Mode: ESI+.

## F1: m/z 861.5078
Major (> 20 %):
70.0654 [C4H8N+],86.0965 [C5H12N+],183.1491 [C10H19N2O+],211.1440 [C11H19N2O2+],245.1130 [C10H17N2O5+],308.1962 [C16H26N3O3+]
Moderate (5–20 %):
72.0811 [C4H10N+],98.0600 [C5H8NO+],126.0549 [C6H8NO2+],169.1335 [C9H17N2O+],195.1127 [C10H15N2O2+],197.1284 [C10H17N2O2+],421.2808
Minor (≤ 5 %):
393.2853
Interpretation: Tentative composition C42H69N8O11+. Confidence 0.58. tR 4.5 min.
Candidates for C42H68N8O11 [M+H]+, with the chance of each: 13% CCC(C)C(NC(=O)C1CCCN1CC(O)C(Cc1ccccc1)NC(=O)C(CC(N)=O)NC(=O)C(CC(C)C)NC(=O)C(CO)NC(C)=O)C(=O)NC(C(=O)OC)C(C)C; 87% something else

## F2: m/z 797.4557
Major (> 20 %):
70.0654 [C4H8N+],120.0807 [C8H10N+],169.1335 [C9H17N2O+],217.1335 [C13H17N2O+],245.1283 [C14H17N2O2+]
Moderate (5–20 %):
72.0810 [C4H10N+],86.0965 [C5H12N+],98.0600 [C5H8NO+],126.0549 [C6H8NO2+],195.1126 [C10H15N2O2+],197.1283 [C10H17N2O2+],226.1185 [C10H16N3O3+],227.1025 [C10H15N2O4+],342.1813 [C19H24N3O3+]
Interpretation: [M+H]+ of C40H60N8O9; a weak lead is CC(C)CC(NC(=O)C(Cc1ccccc1)NC(=O)C1CCCN1C(=O)C1CCCN1C(=O)C(N)C(C)C)C(=O)NC(CCC(N)=O)C(=O)N1CCCC1C(=O)O or something close to it. Confidence 0.51. tR 4.5 min.
Candidates for C40H60N8O9 [M+H]+, with the chance of each: 30% CC(C)CC(NC(=O)C(Cc1ccccc1)NC(=O)C1CCCN1C(=O)C1CCCN1C(=O)C(N)C(C)C)C(=O)NC(CCC(N)=O)C(=O)N1CCCC1C(=O)O; 70% something else

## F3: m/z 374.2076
Major (> 20 %):
120.0444 [C7H6NO+],130.0499 [C5H8NO3+],146.0600 [C9H8NO+],158.0601 [C10H8NO+],216.1384 [C14H18NO+],228.1382 [C15H18NO+]
Moderate (5–20 %):
84.0444 [C4H6NO+],147.0763 [C5H11N2O3+],198.1278 [C14H16N+],217.1416,245.1647 [C15H21N2O+],374.2079 [C20H28N3O4+ (precursor)]
Minor (≤ 5 %):
70.0654 [C4H8N+],226.1224
Interpretation: Tentatively Solitumine A, C=CC(C)(C)C1Nc2ccccc2C(=O)C1CNC(=O)CCC(N)C(=O)O (C20H27N3O4, [M+H]+). Confidence 0.70. tR 4.5 min.
Candidates for C20H27N3O4 [M+H]+, with the chance of each: 70% Solitumine A, C=CC(C)(C)C1Nc2ccccc2C(=O)C1CNC(=O)CCC(N)C(=O)O; 3% Solitumidine C, C=CC(C)(C)C1(CCNC(=O)CCC(N)C(=O)O)C(=O)Nc2ccccc21; 27% something else

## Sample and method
Source: Escherichia coli
MS platform: Q Exactive
Preparation in this study: Cultures extracted with solvent; analysed by C18 reversed-phase UHPLC on a Thermo Q Exactive in positive mode.
Method: C18 RP-UHPLC positive, Q Exactive
Title: cheese cultures - Jan 2018
Keywords: cheese, bacteria, fungi, untargeted
MassIVE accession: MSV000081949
